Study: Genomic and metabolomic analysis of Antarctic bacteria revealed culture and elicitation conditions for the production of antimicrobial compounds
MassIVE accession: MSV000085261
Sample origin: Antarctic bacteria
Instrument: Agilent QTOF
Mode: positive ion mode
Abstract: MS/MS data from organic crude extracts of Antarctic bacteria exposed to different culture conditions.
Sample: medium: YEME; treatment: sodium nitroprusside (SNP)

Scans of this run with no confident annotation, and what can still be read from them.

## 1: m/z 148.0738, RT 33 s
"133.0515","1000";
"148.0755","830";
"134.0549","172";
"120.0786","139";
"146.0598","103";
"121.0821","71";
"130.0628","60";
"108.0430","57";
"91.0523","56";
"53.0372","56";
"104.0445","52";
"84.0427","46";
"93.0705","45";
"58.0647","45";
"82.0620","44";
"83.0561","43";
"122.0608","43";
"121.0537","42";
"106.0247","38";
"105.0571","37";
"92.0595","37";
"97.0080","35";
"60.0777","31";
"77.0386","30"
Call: Ion C9H10NO+, likely [M+H]+ of C9H9NO; structure open. (p = 0.83).
Peaks:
  148.0755: C9H10NO+ (precursor)
  122.0608: C7H8NO+ loss of C2H2
  108.0430: C6H6NO+ loss of C3H4
  93.0705: C7H9+ loss of C2HNO
  84.0427: C4H6NO+ loss of C5H4
  53.0372: C4H5+ loss of C5H5NO

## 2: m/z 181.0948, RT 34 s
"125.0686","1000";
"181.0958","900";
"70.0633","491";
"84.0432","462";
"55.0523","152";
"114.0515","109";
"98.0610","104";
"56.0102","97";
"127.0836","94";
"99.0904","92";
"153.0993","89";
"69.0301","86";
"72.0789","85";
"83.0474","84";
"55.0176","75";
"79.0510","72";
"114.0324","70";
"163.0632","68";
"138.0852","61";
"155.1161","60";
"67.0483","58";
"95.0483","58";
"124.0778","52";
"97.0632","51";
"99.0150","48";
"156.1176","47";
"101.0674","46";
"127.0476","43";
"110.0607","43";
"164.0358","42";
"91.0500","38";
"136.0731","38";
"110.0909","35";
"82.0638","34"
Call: The ion is C9H13N2O2+. A better scan would help confirm this.

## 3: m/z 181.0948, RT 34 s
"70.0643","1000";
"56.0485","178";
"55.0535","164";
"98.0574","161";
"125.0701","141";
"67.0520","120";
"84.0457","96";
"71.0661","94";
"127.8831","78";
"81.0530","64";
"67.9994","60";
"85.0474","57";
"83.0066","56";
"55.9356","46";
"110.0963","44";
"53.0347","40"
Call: Tentative composition C9H13N2O2+. (p = 0.66).
Peaks:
  125.0701: C6H9N2O+ loss of C3H4O
  110.0963: C7H12N+ loss of C2HNO2
  84.0457: C4H6NO+ loss of C5H7NO
  70.0643: C4H8N+ loss of C5H5NO2
  56.0485: C3H6N+ loss of C6H7NO2
  55.0535: C4H7+ loss of C5H6N2O2
